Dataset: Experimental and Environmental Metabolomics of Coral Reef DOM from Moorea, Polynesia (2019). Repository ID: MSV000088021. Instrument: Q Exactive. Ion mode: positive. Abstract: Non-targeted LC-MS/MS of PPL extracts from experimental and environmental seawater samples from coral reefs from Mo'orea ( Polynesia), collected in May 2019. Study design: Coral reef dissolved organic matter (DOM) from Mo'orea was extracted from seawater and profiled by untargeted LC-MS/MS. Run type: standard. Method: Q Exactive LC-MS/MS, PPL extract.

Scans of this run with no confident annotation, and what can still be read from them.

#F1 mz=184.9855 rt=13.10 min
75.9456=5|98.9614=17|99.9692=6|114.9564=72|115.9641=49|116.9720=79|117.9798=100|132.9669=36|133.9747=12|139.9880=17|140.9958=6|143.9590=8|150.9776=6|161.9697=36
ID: Reads as inorganic or metal-containing ion.

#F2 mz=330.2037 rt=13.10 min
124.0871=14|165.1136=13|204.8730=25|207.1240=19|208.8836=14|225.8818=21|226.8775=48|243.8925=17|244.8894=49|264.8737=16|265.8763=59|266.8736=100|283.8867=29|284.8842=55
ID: Best ion formula, uncertain: C16H24N7O+. This ion alone may not settle the call. Much of the strong signal is not assigned to this ion.

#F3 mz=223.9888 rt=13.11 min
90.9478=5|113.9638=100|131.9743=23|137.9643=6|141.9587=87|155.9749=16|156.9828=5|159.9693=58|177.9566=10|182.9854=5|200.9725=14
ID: Reads as inorganic or metal-containing ion.
